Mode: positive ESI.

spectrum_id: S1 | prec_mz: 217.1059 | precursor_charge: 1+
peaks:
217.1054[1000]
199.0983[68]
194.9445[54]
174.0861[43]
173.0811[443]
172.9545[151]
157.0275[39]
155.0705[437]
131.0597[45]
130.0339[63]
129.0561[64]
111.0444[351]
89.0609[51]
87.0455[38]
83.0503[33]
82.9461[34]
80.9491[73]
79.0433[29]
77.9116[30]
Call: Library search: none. Formula: undetermined. By mass alone: 155.0705 C8H11O3+, 111.0444 C6H7O2+. RT 284 s.

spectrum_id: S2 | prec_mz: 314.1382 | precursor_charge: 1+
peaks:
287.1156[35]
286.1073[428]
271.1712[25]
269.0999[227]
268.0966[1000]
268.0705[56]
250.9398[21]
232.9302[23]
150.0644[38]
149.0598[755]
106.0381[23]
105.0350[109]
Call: Ion formula C18H20NO4+; adduct and structure open. RT 288 s.

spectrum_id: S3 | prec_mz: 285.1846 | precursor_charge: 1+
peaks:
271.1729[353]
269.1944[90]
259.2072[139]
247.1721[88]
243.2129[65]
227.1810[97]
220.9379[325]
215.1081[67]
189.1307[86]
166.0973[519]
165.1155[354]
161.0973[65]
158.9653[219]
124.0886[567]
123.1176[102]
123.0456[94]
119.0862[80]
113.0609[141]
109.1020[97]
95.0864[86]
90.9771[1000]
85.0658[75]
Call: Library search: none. Formula: undetermined. By mass alone: 123.1176 C9H15+, 119.0862 C9H11+, 109.1020 C8H13+. RT 302 s.

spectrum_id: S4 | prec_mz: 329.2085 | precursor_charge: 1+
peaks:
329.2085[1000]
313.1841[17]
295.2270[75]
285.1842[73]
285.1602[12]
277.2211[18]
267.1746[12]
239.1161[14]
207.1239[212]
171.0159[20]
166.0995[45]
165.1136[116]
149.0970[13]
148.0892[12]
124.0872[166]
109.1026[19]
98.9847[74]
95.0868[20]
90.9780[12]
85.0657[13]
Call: Ion formula C19H30NaO3+; adduct and structure open. This ion alone may not settle the call. RT 308 s.

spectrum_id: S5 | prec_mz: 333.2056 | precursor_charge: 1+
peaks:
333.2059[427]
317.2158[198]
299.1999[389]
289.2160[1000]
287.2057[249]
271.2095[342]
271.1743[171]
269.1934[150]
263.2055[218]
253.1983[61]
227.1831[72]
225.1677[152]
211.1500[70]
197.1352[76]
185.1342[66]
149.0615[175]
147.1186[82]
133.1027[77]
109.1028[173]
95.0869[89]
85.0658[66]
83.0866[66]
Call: Ion C20H29O4+, likely [M+H]+ of C20H28O4; structure open. Much of the strong signal is not assigned to this ion. RT 309 s.

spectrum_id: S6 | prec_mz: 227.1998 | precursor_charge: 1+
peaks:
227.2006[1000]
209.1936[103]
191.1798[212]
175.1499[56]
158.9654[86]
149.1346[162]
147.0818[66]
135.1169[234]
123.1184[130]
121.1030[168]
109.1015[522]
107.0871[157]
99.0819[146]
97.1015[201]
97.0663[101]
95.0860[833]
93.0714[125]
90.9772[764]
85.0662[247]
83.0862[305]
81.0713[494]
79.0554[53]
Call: Ion formula C14H27O2+; adduct and structure open. A better scan would help confirm this. RT 310 s.

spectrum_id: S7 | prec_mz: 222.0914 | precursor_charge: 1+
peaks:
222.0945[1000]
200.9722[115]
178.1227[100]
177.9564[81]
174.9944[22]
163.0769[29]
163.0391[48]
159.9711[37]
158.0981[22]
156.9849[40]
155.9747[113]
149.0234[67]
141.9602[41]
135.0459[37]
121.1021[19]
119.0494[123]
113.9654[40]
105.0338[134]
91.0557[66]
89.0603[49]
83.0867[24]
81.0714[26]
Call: Reads as iron adduct ion (FeC8H22O3+). RT 313 s.

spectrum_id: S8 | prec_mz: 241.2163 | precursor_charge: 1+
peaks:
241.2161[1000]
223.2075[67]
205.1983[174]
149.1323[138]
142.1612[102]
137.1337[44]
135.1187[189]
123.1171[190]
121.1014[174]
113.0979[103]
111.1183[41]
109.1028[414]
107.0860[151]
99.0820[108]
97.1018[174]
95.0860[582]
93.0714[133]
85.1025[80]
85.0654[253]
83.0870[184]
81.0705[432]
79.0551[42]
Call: Ion C15H29O2+, likely [M+H]+ of C15H28O2; structure open. RT 320 s.
Peak formulas, by exact mass: 241.2161 C15H29O2+ (precursor); 137.1337 C10H17+; 123.1171 C9H15+; 121.1014 C9H13+; 107.0860 C8H11+; 97.1018 C7H13+; 95.0860 C7H11+; 85.0654 C5H9O+; 81.0705 C6H9+; 79.0551 C6H7+

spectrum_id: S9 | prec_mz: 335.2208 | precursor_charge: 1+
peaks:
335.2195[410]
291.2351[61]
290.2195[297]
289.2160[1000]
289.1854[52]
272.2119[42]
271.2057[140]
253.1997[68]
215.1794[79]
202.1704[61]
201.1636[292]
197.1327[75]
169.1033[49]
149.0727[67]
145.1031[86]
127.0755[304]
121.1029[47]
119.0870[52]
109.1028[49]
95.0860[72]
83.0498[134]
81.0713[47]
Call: Tentative composition C20H31O4+. This spectrum alone may not be enough to confirm it. RT 322 s.

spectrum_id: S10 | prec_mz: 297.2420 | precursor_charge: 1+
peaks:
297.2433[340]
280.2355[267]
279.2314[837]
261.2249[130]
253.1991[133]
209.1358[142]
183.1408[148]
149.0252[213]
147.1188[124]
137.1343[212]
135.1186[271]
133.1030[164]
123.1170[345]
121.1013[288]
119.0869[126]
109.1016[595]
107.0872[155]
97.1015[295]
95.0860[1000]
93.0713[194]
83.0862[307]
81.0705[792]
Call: Ion formula C18H33O3+; adduct and structure open. A better scan would help confirm this. RT 325 s.
Peak formulas, by exact mass: 297.2433 C18H33O3+ (precursor); 123.1170 C9H15+; 121.1013 C9H13+; 109.1016 C8H13+; 97.1015 C7H13+; 95.0860 C7H11+; 83.0862 C6H11+; 81.0705 C6H9+

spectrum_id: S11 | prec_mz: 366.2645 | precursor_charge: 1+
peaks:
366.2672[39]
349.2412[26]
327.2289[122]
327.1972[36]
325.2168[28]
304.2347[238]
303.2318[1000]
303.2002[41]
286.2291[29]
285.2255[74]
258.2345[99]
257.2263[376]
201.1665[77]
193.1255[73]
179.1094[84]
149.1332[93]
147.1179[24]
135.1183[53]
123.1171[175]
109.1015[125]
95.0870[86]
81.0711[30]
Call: Ion C21H36NO4+, likely [M+NH4]+ of C21H32O4; structure open. RT 327 s.

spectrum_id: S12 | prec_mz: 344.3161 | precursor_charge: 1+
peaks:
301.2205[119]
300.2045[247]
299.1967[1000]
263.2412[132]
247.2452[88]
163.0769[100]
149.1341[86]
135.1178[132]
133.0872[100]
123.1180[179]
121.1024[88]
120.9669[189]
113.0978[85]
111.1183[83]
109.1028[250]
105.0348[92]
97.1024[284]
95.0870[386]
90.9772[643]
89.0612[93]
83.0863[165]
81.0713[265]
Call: Tentative composition C20H42NO3+. This ion alone may not settle the call. RT 331 s.

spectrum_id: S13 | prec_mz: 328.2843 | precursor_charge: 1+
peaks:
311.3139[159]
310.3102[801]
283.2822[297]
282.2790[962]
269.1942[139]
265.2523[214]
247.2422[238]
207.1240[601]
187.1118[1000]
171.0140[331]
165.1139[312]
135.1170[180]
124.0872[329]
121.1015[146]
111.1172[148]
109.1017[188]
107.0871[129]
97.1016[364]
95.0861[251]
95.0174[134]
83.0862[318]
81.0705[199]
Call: Tentative composition C19H38NO3+. RT 332 s.

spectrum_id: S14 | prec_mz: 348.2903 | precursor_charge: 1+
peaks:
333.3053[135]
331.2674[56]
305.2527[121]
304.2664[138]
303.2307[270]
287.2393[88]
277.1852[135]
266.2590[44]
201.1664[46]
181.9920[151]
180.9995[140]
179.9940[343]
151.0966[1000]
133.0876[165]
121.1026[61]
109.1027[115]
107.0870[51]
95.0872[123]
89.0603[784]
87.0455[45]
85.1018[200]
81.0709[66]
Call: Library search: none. Formula: undetermined. By mass alone: 89.0603 C4H9O2+, 85.1018 C6H13+. Commonly read as 89.0603 (polyethylene glycol unit), though other structures fit. RT 338 s.

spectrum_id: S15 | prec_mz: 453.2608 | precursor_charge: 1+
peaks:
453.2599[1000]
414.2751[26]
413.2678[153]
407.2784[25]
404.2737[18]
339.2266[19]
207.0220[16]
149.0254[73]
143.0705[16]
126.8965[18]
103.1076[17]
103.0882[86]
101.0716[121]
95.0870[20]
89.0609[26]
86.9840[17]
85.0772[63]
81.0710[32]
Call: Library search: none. Formula: undetermined. By mass alone: 143.0705 C7H11O3+, 101.0716 C4H9N2O+. RT 339 s.

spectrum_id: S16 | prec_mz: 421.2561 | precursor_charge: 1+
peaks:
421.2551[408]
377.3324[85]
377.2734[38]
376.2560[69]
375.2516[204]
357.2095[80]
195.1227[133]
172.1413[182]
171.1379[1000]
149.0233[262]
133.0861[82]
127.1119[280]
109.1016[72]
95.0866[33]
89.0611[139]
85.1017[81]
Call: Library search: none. Formula: undetermined. Precursor loses CH2O2 to 375.2516. By mass alone: 149.0233 C8H5O3+, 133.0861 C6H13O3+, 127.1119 C8H15O+, 109.1016 C8H13+, 85.1017 C6H13+. Commonly read as 149.0233 (phthalate), though other structures fit. RT 343 s.

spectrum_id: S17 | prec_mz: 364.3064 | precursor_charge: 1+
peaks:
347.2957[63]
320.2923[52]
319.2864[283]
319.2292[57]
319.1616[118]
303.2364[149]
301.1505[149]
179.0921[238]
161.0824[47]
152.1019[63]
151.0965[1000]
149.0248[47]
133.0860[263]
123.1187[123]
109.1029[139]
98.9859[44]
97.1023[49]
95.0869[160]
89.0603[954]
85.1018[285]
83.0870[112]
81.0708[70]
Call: [M+NH4]+ of C19H38O5; a weak lead is 2-[2-(2-dodecoxyethoxy)ethoxy]ethyl formate, CCCCCCCCCCCCOCCOCCOCCOC=O or something close to it. RT 344 s.
Peak formulas, by exact mass: 319.2864 C18H39O4+; 179.0921 C7H15O5+; 151.0965 C6H15O4+; 97.1023 C7H13+; 85.1018 C6H13+; 81.0708 C6H9+
Ranked candidates for C19H38O5 [M+NH4]+: 2-[2-(2-dodecoxyethoxy)ethoxy]ethyl formate, CCCCCCCCCCCCOCCOCCOCCOC=O, p=0.59; other, p=0.41

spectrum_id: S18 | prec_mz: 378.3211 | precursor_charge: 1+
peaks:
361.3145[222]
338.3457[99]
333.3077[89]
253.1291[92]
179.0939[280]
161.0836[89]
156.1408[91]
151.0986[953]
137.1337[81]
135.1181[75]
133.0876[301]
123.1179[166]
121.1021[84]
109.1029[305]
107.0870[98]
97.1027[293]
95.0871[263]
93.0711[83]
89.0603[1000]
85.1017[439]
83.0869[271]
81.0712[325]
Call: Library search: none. Formula: undetermined. By mass alone: 151.0986 C7H11N4+, 89.0603 C4H9O2+, 85.1017 C6H13+. Commonly read as 89.0603 (polyethylene glycol unit), though other structures fit. RT 350 s.

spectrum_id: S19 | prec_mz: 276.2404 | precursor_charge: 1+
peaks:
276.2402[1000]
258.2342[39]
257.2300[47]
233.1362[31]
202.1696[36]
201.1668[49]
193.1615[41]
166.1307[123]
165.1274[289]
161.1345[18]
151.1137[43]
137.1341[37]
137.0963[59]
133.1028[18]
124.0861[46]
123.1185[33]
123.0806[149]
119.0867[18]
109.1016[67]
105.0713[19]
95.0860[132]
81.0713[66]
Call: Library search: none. Formula: undetermined. By mass alone: 109.1016 C8H13+, 95.0860 C7H11+. RT 350 s.

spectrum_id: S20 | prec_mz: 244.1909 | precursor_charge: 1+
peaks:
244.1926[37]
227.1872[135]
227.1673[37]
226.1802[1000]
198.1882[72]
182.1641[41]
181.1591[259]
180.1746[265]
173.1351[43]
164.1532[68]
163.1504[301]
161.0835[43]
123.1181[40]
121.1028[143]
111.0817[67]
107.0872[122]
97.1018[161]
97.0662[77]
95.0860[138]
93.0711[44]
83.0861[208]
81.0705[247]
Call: Ion C13H26NO3+, likely [M+H]+ of C13H25NO3; structure open. RT 351 s.
Peak formulas, by exact mass: 244.1926 C13H26NO3+ (precursor); 226.1802 C13H24NO2+; 181.1591 C12H21O+; 180.1746 C12H22N+; 123.1181 C9H15+; 111.0817 C7H11O+; 97.1018 C7H13+; 95.0860 C7H11+; 93.0711 C7H9+; 83.0861 C6H11+; 81.0705 C6H9+
Ranked candidates for C13H25NO3 [M+H]+: 13-amino-13-oxotridecanoic acid, NC(=O)CCCCCCCCCCCC(=O)O (in silico), p=0.13; 12-formamidododecanoic acid, O=CNCCCCCCCCCCCC(=O)O, p=0.03; other, p=0.84

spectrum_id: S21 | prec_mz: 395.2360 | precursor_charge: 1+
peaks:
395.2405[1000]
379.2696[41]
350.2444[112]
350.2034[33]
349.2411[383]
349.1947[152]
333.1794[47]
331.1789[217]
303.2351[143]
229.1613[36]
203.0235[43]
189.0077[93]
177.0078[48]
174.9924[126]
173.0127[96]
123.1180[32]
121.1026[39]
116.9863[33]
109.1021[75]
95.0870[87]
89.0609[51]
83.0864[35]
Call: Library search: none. Formula: undetermined. Precursor loses C2H6O to 349.1947. RT 353 s.

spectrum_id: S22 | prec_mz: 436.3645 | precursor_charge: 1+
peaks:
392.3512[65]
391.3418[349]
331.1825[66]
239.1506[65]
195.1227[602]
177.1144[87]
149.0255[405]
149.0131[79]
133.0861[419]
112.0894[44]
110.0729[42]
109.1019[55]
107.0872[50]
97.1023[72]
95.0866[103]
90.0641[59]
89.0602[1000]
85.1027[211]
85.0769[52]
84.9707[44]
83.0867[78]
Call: Ion C23H50NO6+, likely [M+NH4]+ of C23H46O6; structure open. Likely class: Carboxylic acids and derivatives. A better scan would help confirm this. RT 355 s.
Peak formulas, by exact mass: 391.3418 C22H47O5+; 239.1506 C10H23O6+; 195.1227 C8H19O5+; 109.1019 C8H13+; 97.1023 C7H13+; 95.0866 C7H11+; 83.0867 C6H11+
Ranked candidates for C23H46O6 [M+NH4]+: CCCCCCCCCCCCCCOCCOCCOCCOCCOC=O (in silico), p=0.10; other, p=0.90

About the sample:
Acquired on: Q Exactive
Study design: The design has no defined comparison groups, and sample sites are only known from plate positions.
Run details: method: Q Exactive, data-dependent MS/MS; run type: blank
Project: Wide MS Course Human Habitat Group 1
MassIVE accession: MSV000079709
